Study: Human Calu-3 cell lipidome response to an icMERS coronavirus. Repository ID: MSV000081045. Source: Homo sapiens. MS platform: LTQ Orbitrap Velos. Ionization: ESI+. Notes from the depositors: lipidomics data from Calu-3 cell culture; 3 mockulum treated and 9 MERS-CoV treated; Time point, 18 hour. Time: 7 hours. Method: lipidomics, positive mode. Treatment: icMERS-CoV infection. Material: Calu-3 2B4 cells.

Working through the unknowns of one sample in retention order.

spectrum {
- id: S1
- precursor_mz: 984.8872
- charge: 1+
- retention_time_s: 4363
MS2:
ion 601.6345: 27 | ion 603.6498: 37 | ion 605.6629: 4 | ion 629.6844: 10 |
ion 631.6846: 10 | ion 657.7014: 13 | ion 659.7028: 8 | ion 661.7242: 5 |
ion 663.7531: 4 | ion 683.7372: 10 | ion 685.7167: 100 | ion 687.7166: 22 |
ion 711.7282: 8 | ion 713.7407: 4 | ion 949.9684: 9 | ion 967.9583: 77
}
Composition C63H118NO6+; not identified further. This scan alone may not settle the call.

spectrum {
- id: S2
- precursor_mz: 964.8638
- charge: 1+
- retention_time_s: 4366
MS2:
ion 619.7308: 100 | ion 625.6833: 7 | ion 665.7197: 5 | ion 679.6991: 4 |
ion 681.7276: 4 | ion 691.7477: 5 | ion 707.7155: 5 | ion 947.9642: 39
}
Best ion formula, uncertain: C63H114NO5+. This scan alone may not settle the call.

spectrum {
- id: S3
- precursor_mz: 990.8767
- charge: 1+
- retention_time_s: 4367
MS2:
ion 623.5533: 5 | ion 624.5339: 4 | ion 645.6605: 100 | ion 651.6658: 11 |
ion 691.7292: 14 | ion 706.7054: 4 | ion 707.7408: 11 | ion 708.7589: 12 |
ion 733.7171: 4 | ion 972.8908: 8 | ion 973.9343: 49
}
Best ion formula, uncertain: C65H116NO5+. This scan alone may not settle the call.

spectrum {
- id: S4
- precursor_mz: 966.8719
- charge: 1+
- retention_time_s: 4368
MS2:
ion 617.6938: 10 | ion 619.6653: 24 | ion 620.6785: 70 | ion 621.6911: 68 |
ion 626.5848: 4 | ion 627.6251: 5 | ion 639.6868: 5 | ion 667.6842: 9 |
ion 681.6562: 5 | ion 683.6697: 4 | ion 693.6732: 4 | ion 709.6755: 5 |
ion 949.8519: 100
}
Best ion formula, uncertain: C63H114NO5+. What was isolated is the M+2 isotope of that ion.

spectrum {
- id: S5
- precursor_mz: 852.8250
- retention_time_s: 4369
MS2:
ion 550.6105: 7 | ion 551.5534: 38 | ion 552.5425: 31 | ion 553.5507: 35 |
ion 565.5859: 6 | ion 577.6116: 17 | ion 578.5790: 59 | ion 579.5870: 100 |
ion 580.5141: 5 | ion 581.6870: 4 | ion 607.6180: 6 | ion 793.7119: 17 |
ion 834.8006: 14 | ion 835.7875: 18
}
Best ion formula, uncertain: C54H108NO5+. What was isolated is the M+2 isotope of that ion.

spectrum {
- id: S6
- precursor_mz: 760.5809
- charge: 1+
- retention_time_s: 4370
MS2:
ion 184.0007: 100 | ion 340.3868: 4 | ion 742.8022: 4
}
Probably PC 34:1, C42H82NO8P, as [M+H]+.
Peak formulas, by exact mass: 184.0007 C3H7NO6P+

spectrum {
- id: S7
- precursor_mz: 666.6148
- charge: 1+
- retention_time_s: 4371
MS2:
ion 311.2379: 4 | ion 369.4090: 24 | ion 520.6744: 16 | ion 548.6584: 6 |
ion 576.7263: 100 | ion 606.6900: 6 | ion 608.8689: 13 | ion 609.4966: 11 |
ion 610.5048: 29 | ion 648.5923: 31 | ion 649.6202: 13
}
Likely inorganic or metal-containing ion.

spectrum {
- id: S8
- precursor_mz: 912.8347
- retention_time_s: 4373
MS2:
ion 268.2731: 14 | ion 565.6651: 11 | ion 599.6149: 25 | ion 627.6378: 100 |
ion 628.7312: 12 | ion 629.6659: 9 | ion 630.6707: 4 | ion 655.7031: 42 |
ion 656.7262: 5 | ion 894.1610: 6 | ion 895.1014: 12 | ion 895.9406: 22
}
Best ion formula, uncertain: C57H111NNaO5+. Another ion of the same compound would help confirm this.

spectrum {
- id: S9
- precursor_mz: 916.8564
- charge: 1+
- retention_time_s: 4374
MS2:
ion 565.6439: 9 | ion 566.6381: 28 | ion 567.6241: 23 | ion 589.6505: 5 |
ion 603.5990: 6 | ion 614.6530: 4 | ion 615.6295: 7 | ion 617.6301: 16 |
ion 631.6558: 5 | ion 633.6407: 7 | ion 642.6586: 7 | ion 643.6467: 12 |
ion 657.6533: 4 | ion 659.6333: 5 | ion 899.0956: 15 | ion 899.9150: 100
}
Best ion formula, uncertain: C59H112NO5+. What was isolated is the M+2 isotope of that ion.

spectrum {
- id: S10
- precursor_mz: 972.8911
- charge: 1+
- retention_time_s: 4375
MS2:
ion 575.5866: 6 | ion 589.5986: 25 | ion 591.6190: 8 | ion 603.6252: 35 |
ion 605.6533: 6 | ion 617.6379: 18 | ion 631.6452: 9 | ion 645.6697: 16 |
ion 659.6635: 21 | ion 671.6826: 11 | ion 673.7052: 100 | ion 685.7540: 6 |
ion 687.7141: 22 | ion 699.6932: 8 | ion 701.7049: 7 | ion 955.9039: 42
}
Best ion formula, uncertain: C62H118NO6+.

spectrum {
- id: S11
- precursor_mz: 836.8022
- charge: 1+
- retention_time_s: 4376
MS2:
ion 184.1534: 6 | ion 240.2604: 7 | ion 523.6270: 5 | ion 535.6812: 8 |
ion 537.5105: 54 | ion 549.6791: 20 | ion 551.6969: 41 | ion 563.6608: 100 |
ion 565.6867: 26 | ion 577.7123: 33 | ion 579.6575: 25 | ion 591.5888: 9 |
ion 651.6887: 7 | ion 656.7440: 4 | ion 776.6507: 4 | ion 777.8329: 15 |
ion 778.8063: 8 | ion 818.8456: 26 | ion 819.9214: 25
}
Composition C53H106NO5+; not identified further. This scan alone may not settle the call.

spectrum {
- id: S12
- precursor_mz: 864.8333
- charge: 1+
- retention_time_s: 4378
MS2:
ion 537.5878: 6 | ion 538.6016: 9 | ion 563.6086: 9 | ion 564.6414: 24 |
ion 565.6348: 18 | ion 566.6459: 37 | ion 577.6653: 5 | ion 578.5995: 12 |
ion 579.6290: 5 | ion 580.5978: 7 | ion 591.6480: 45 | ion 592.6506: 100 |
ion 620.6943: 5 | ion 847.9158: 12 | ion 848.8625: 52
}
Best ion formula, uncertain: C55H110NO5+.

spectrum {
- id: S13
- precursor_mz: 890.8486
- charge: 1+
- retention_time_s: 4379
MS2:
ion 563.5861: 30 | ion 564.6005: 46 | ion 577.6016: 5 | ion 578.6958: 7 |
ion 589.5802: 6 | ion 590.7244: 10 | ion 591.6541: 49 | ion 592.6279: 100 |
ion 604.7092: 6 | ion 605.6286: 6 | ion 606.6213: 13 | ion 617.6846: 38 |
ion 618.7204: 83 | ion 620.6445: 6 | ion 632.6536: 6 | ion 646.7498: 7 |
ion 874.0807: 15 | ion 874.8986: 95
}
Best ion formula, uncertain: C57H112NO5+. This scan alone may not settle the call.

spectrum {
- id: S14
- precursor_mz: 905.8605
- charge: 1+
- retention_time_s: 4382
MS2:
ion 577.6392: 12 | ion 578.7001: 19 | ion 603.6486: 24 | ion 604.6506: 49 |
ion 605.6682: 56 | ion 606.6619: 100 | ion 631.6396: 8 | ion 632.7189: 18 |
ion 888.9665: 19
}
Best ion formula, uncertain: C57H113N2O5+. This scan alone may not settle the call.

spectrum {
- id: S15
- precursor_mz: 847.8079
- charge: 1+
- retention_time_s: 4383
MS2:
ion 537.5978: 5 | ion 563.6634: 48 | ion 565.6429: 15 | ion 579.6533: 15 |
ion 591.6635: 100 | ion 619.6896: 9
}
Best ion formula, uncertain: C55H107O5+. This scan alone may not settle the call.
